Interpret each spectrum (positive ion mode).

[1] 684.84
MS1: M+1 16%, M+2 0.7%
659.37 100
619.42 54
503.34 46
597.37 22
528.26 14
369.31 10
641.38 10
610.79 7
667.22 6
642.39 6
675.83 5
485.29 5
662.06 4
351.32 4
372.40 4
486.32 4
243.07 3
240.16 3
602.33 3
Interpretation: Reads as multiply charged ion. Another ion of the same compound would help confirm this. Confidence 0.90. Observed at 2478 s. CE 35.

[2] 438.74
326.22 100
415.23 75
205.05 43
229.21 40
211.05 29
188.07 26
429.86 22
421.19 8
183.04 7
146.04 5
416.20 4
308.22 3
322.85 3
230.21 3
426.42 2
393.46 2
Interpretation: Reads as multiply charged ion. Another ion of the same compound would help confirm this. Confidence 0.90. The spectrum may be mixed. Observed at 2505 s. CE 35.

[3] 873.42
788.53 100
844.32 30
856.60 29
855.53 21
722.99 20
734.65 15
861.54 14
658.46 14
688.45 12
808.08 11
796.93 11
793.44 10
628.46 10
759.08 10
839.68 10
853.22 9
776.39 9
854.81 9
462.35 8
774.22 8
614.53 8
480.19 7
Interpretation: Reads as multiply charged ion. Another ion of the same compound would help confirm this. Confidence 0.90. The spectrum may be mixed. Observed at 2727 s. CE 35.

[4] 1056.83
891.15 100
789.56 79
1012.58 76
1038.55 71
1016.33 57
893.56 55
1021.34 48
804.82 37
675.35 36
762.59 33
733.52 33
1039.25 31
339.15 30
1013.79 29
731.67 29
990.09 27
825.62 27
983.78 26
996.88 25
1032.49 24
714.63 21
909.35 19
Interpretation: Reads as multiply charged ion. Another ion of the same compound would help confirm this. Confidence 0.90. The spectrum may be mixed. Observed at 2831 s. CE 35.

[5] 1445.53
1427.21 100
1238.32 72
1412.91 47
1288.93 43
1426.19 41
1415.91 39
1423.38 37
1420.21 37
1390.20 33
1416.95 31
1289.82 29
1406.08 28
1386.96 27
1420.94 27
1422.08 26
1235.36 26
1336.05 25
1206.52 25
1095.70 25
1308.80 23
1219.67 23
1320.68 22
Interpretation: Reads as multiply charged ion. Another ion of the same compound would help confirm this. Confidence 0.90. The spectrum may be mixed. Observed at 2911 s. CE 35.

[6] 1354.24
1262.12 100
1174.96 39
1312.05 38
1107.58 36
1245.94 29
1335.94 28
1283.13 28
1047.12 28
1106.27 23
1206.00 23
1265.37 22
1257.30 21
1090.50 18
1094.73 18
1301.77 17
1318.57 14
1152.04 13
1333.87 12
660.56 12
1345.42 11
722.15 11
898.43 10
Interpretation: Reads as multiply charged ion. Another ion of the same compound would help confirm this. Confidence 0.90. The spectrum may be mixed. Observed at 2946 s. CE 35.

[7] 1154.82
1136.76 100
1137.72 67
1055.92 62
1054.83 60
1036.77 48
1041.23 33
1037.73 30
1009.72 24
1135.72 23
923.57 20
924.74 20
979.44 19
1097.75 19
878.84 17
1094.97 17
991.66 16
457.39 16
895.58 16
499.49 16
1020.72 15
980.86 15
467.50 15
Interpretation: Reads as multiply charged ion. Another ion of the same compound would help confirm this. Confidence 0.90. The spectrum may be mixed. Observed at 2961 s. CE 35.

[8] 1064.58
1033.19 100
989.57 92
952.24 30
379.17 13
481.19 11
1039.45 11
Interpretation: Ion formula probably C53H87NNaO19+. The spectrum may be mixed. Observed at 3185 s. CE 35.

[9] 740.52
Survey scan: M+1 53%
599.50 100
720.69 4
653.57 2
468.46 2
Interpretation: Ion formula probably C41H75NO8P+. Class: Glycerophospholipids. Confidence 0.72. Observed at 3800 s. CE 35.

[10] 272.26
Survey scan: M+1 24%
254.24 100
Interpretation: Ion formula C16H34NO2+; adduct and structure open. A better scan would help confirm this. Observed at 3836 s. CE 35.

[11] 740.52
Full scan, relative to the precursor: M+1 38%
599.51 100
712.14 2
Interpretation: Ion formula probably C41H75NO8P+. Observed at 3909 s. CE 35.

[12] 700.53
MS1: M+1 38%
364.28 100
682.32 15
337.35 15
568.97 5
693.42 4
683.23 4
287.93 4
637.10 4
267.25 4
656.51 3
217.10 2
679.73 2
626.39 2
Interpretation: Ion formula probably C39H75NO7P+. Another ion of the same compound would help confirm this. Observed at 3926 s. CE 35.

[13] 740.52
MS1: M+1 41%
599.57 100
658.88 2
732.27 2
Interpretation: Ion formula probably C41H75NO8P+. A better scan would help confirm this. Observed at 3934 s. CE 35.

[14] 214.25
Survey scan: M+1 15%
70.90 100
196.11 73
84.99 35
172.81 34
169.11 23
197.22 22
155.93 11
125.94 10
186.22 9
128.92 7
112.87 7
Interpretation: Ion formula probably C14H32N+. Observed at 3936 s. CE 35.

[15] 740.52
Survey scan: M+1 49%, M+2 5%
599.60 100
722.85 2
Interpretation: Ion formula probably C39H76NNaO8P+. Another ion of the same compound would help confirm this. Observed at 3962 s. CE 35.

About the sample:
Listed for the study as a whole: food metagenome, blank sample
MS platform: LTQ-FT (Thermo Fisher Scientific)
Sample metadata: food: Cheeses (processed); organism: food metagenome
Title: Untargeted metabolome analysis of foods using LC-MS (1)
